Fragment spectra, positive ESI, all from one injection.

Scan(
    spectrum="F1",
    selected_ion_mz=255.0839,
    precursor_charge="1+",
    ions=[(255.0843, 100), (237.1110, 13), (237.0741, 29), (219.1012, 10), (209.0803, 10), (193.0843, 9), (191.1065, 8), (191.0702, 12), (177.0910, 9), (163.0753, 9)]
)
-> Ion C10H16NaO6+, likely [M+Na]+ of C10H16O6; structure open. Estimated probability 0.82. tR 1.8 min.
Peak assignments: m/z 163.0753 C10H11O2+ (H5NaO4 lost); m/z 193.0843 C9H14NaO3+ (CH2O3 lost); m/z 237.0741 C10H14NaO5+ (H2O lost); m/z 255.0843 C10H16NaO6+ precursor

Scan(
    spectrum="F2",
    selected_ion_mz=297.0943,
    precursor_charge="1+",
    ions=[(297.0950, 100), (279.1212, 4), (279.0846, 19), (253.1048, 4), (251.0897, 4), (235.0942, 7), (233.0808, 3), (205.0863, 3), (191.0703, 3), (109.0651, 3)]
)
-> Ion C12H18NaO7+, likely [M+Na]+ of C12H18O7; structure open. Estimated probability 0.75. tR 1.8 min.
Peak assignments: m/z 109.0651 C7H9O+ (C5H9NaO6 lost); m/z 191.0703 C11H11O3+ (CH7NaO4 lost); m/z 205.0863 C12H13O3+ (H5NaO4 lost); m/z 235.0942 C11H16NaO4+ (CH2O3 lost); m/z 251.0897 C11H16NaO5+ (CH2O2 lost); m/z 253.1048 C11H18NaO5+ (CO2 lost); m/z 279.0846 C12H16NaO6+ (H2O lost); m/z 297.0950 C12H18NaO7+ precursor

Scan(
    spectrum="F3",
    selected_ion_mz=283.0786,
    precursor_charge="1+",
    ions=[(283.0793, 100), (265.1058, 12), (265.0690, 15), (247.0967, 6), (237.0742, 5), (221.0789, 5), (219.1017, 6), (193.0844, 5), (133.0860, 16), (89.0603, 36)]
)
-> Ion C11H16NaO7+, likely [M+Na]+ of C11H16O7; structure open. Estimated probability 0.86. tR 2.1 min.
Peak assignments: m/z 89.0603 C4H9O2+ (C7H7NaO5 lost); m/z 193.0844 C9H14NaO3+ (C2H2O4 lost); m/z 221.0789 C10H14NaO4+ (CH2O3 lost); m/z 237.0742 C10H14NaO5+ (CH2O2 lost); m/z 265.0690 C11H14NaO6+ (H2O lost); m/z 283.0793 C11H16NaO7+ precursor

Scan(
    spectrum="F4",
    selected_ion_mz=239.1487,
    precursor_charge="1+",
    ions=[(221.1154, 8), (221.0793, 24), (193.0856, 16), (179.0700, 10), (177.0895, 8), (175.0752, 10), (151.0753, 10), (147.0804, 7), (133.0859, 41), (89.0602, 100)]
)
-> Tentatively pentaethylene glycol, OCCOCCOCCOCCOCCO (C10H22O6, [M+H]+). Estimated probability 0.51. tR 2.1 min.
Candidates for C10H22O6 [M+H]+, with the chance of each: pentaethylene glycol, OCCOCCOCCOCCOCCO, p=0.51; not listed, p=0.49
Peak assignments: m/z 89.0602 C4H9O2+ (C6H14O4 lost); m/z 151.0753 C9H11O2+ (CH12O4 lost)

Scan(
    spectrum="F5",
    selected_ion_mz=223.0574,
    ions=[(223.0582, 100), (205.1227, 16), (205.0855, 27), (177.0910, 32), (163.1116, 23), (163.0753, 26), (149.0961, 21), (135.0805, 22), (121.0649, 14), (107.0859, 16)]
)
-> Ion C9H12NaO5+, likely [M+Na]+ of C9H12O5; structure open. tR 2.1 min.

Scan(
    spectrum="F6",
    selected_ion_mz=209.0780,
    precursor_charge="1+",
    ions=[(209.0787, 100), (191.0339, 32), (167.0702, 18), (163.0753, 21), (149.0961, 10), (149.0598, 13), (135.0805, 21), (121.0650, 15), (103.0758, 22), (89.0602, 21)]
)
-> Ion C9H14NaO4+, likely [M+Na]+ of C9H14O4; structure open. This scan alone may not settle the call. Estimated probability 0.77. tR 2.2 min.
Peak assignments: m/z 89.0602 C4H9O2+ (C5H5NaO2 lost); m/z 103.0758 C5H11O2+ (C4H3NaO2 lost); m/z 121.0650 C8H9O+ (CH5NaO3 lost); m/z 149.0598 C9H9O2+ (H5NaO2 lost); m/z 167.0702 C9H11O3+ (H3NaO lost); m/z 209.0787 C9H14NaO4+ precursor

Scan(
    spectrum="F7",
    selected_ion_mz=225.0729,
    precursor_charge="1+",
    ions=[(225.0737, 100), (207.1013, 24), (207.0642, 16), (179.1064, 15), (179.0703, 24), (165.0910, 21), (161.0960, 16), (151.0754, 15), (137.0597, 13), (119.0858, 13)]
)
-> Best ion formula, uncertain: C9H14NaO5+. Estimated probability 0.54. tR 2.2 min.
Peak assignments: m/z 137.0597 C8H9O2+ (CH5NaO3 lost); m/z 151.0754 C9H11O2+ (H3NaO3 lost); m/z 225.0737 C9H14NaO5+ precursor

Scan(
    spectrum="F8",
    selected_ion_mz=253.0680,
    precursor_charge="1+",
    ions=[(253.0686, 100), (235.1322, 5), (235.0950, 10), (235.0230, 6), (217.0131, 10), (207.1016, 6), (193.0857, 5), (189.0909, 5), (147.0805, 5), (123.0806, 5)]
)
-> Ion formula C10H14NaO6+; adduct and structure open. This ion alone may not settle the call. Estimated probability 0.95. tR 2.2 min.

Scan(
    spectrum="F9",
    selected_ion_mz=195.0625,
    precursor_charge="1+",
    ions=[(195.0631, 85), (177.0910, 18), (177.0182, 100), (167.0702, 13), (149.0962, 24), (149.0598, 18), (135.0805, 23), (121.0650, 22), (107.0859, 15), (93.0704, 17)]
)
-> Best ion formula, uncertain: C8H12NaO4+. tR 2.2 min.

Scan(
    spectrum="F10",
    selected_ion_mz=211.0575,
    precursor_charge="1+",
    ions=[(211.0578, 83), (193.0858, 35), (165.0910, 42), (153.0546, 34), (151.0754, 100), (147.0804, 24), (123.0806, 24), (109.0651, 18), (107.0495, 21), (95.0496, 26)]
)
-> Small ions: 109.0651 C7H9O+, 95.0496 C6H7O+. tR 2.4 min.

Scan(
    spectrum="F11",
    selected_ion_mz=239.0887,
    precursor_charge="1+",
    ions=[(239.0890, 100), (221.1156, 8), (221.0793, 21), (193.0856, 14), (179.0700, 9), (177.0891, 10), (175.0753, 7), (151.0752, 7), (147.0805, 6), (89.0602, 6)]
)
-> Ion C10H16NaO5+, likely [M+Na]+ of C10H16O5; structure open. Estimated probability 0.89. tR 2.5 min.
Peak assignments: m/z 89.0602 C4H9O2+ (C6H7NaO3 lost); m/z 147.0805 C10H11O+ (H5NaO4 lost); m/z 151.0752 C9H11O2+ (CH5NaO3 lost); m/z 177.0891 C9H14NaO2+ (CH2O3 lost); m/z 179.0700 C10H11O3+ (H5NaO2 lost); m/z 221.0793 C10H14NaO4+ (H2O lost); m/z 239.0890 C10H16NaO5+ precursor

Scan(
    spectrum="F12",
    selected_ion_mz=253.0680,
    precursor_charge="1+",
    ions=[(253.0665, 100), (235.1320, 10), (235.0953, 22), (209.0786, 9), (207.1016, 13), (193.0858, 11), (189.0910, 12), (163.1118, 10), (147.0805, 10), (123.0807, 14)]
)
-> Neutral losses: CO2 to 209.0786. tR 2.6 min.

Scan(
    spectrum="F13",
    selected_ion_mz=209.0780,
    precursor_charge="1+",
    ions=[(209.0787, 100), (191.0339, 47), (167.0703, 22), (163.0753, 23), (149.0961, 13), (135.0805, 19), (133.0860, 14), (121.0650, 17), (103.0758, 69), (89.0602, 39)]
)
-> Ion C9H14NaO4+, likely [M+Na]+ of C9H14O4; structure open. This scan alone may not settle the call. Estimated probability 0.77. tR 2.7 min.
Peak assignments: m/z 89.0602 C4H9O2+ (C5H5NaO2 lost); m/z 103.0758 C5H11O2+ (C4H3NaO2 lost); m/z 121.0650 C8H9O+ (CH5NaO3 lost); m/z 167.0703 C9H11O3+ (H3NaO lost); m/z 209.0787 C9H14NaO4+ precursor

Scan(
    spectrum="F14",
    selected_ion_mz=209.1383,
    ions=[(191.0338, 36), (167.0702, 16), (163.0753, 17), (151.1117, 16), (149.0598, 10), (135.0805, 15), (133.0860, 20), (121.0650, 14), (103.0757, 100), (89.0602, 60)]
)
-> Tentatively COCCOCCOCCOCCO or a related isomer (C9H20O5, [M+H]+). Estimated probability 0.52. tR 2.7 min.
Candidates for C9H20O5 [M+H]+, with the chance of each: COCCOCCOCCOCCO, p=0.42; not listed, p=0.58
Peak assignments: m/z 89.0602 C4H9O2+ (C5H12O3 lost); m/z 103.0757 C5H11O2+ (C4H10O3 lost); m/z 121.0650 C8H9O+ (CH12O4 lost)

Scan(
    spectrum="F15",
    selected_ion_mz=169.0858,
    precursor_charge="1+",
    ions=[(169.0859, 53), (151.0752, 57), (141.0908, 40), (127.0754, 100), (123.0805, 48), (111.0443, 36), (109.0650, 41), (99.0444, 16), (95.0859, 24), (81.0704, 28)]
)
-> Ion formula C9H13O3+; adduct and structure open. This scan alone may not settle the call. Estimated probability 0.98. tR 2.8 min.
Peak assignments: m/z 81.0704 C6H9+ (C3H4O3 lost); m/z 95.0859 C7H11+ (C2H2O3 lost); m/z 99.0444 C5H7O2+ (C4H6O lost); m/z 109.0650 C7H9O+ (C2H4O2 lost); m/z 111.0443 C6H7O2+ (C3H6O lost); m/z 127.0754 C7H11O2+ (C2H2O lost); m/z 141.0908 C8H13O2+ (CO lost); m/z 151.0752 C9H11O2+ (H2O lost); m/z 169.0859 C9H13O3+ precursor

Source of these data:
Source given for the study: Lingulodinium
Instrument: Q Exactive
Run details: setting: coastal pier, red tide bloom; material: sea spray aerosol (PPL extracted); method: positive mode
Study: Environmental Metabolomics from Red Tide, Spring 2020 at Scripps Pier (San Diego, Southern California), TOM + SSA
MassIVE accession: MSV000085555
